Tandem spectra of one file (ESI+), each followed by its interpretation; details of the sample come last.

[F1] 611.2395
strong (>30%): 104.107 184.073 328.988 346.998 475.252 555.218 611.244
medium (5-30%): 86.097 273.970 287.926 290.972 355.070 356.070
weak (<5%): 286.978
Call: By mass alone: 104.107 C5H14NO+, 86.097 C5H12N+. Elutes at 11.4 min.

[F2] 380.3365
strong (>30%): 89.060 133.086 195.123 [C8H19O5+] 363.311 [C20H43O5+]
medium (5-30%): 71.086 [C5H11+] 85.102 [C6H13+] 107.071 [C4H11O3+] 177.112 257.247
Call: Likely 3,6,9,12-Tetraoxatetracosan-1-ol, CCCCCCCCCCCCOCCOCCOCCOCCO or a close isomer (C20H42O5, [M+NH4]+). Estimated probability 0.82. Elutes at 11.1 min.
Candidates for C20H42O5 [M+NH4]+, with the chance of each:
  0.82 3,6,9,12-Tetraoxatetracosan-1-ol, CCCCCCCCCCCCOCCOCCOCCOCCO
  0.06 2-[2-[2-[2-(3-methylundecoxy)ethoxy]ethoxy]ethoxy]ethanol, CCCCCCCCC(C)CCOCCOCCOCCOCCO
  0.12 not listed

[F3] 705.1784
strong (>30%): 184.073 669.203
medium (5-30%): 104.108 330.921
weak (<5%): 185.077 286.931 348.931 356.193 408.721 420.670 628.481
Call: Losses from the precursor: HCl to 669.203. By mass alone: 104.108 C5H14NO+. Elutes at 11.3 min.

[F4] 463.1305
strong (>30%): 223.064 299.062 355.070
medium (5-30%): 149.045 167.055 281.051 297.082 359.029 371.100
weak (<5%): 91.058 225.043 285.010
Call: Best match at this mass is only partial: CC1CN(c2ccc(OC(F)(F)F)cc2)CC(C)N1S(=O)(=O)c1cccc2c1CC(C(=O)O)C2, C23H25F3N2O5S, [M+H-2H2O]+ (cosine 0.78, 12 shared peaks). Elutes at 11.5 min.

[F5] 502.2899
strong (>30%): 459.248 [C21H41NaO7P+] 502.291 [C23H46NNaO7P+ (precursor)]
medium (5-30%): 72.041 164.009 [C2H8NNaO4P+] 184.073 264.269 [C18H34N+] 361.274 441.236 [C21H39NaO6P+]
weak (<5%): 87.011 176.196 176.883 237.139 401.893
Call: Ion formula probably C23H46NNaO7P+. Estimated probability 0.85. Elutes at 11.5 min.

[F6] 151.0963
strong (>30%): 89.060 [C4H9O2+]
medium (5-30%): 93.071 109.065 133.101
weak (<5%): 55.955 73.945 91.054 105.070 138.071
Call: Tentatively Triethylene glycol, OCCOCCOCCO or a related isomer (C6H14O4, [M+H]+). Estimated probability 0.52. Elutes at 11.4 min.
Candidates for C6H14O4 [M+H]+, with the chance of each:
  0.44 Triethylene glycol, OCCOCCOCCO
  0.56 not listed

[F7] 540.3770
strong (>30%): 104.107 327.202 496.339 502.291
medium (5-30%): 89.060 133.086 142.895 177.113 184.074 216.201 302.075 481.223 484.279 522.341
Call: By mass alone: 133.086 C6H13O3+, 104.107 C5H14NO+, 89.060 C4H9O2+. Elutes at 11.1 min.

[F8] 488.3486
strong (>30%): 264.269 [C18H34N+]
medium (5-30%): 390.373 [C26H48NO+] 488.350 [C26H51NO5P+ (precursor)]
Call: Probably CerP 26:1;O2, C26H52NO6P, as [M+H-H2O]+. Estimated probability 0.87. Elutes at 11.2 min.

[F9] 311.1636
strong (>30%): 311.164 [C20H23O3+ (precursor)]
medium (5-30%): 71.901 97.923 111.941 135.045 [C8H7O2+] 161.096 [C11H13O+] 177.938
weak (<5%): 51.930
Call: [M+H]+ of C20H22O3; best candidate, uncertain: Avobenzone, COc1ccc(C(=O)CC(=O)c2ccc(C(C)(C)C)cc2)cc1. Likely class: Linear 1,3-diarylpropanoids. Estimated probability 0.52. Elutes at 11.5 min.
Candidates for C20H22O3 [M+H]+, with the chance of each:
  0.52 Avobenzone, COc1ccc(C(=O)CC(=O)c2ccc(C(C)(C)C)cc2)cc1
  0.48 not listed

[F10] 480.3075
strong (>30%): 71.089 339.289 [C21H39O3+]
medium (5-30%): 71.094 184.074
weak (<5%): 54.058 172.110 232.143 251.897 392.270
Call: Ion formula probably C23H47NO7P+. Likely class: Glycerophospholipids. Estimated probability 0.80. Elutes at 11.1 min.

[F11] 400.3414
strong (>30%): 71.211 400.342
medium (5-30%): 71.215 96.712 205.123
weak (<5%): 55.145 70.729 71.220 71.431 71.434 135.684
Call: Ion formula probably C23H46NO4+. This scan alone may not settle the call. Elutes at 11.1 min.

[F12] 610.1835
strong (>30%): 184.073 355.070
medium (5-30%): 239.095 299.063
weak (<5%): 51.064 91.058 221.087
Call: Reads as siloxane background ion. Estimated probability 0.95. Elutes at 11.1 min.

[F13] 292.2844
strong (>30%): 89.060 107.071 [C4H11O3+] 275.258 [C16H35O3+]
medium (5-30%): 57.071 [C4H9+] 71.086 [C5H11+] 196.952 216.759
Call: Tentatively 2-(2-dodecoxyethoxy)ethanol, CCCCCCCCCCCCOCCOCCO or a related isomer (C16H34O3, [M+NH4]+). Likely class: Organooxygen compounds. Estimated probability 0.52. Elutes at 11.6 min.
Candidates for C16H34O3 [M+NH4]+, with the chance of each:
  0.52 2-(2-dodecoxyethoxy)ethanol, CCCCCCCCCCCCOCCOCCO
  0.04 2-[2-(10-methylundecoxy)ethoxy]ethanol, CC(C)CCCCCCCCCOCCOCCO
  0.03 2-[2-(9-methylundecoxy)ethoxy]ethanol, CCC(C)CCCCCCCCOCCOCCO
  0.41 not listed

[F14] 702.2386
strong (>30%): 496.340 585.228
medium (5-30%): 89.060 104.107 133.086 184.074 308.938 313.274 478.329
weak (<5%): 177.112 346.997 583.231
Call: By mass alone: 133.086 C6H13O3+, 104.107 C5H14NO+, 89.060 C4H9O2+. Elutes at 11.2 min.

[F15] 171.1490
strong (>30%): 89.072 [C3H9N2O+] 100.113 [C6H14N+] 171.150 [C9H19N2O+ (precursor)]
medium (5-30%): 72.045 [C3H6NO+] 93.994 107.086 [C8H11+] 111.081 [C7H11O+] 125.097 [C8H13O+] 135.080 153.091 165.939
weak (<5%): 60.921 97.053
Call: C9H19N2O+; most likely C9H18N2O as [M+H]+. No structure assigned. Estimated probability 0.89. Elutes at 11.4 min.
Candidates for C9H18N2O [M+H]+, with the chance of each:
  0.11 1-Cyclohexyl-3-ethylurea, CCNC(=O)NC1CCCCC1
  0.07 2-amino-N-cyclohexylpropanamide, CC(N)C(=O)NC1CCCCC1
  0.82 not listed

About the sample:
Source: Mus musculus
Mass spectrometer: Q Exactive
Study design: LC-MS/MS data from mouse whole brain lipid extracts and lipid standard mixes were acquired to support FDR-controlled metabolite annotation for imaging mass spectrometry. The runs differ mainly in collision energy and sample type (brain extract vs standard mix).
Genotype: wild type
Extract: chloroform lipid extract, 3x diluted
Material: whole brain
Dataset: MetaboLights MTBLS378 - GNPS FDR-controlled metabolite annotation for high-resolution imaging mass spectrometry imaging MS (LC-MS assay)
Keywords: GNPS Metabolomics MetaboLights
Accession: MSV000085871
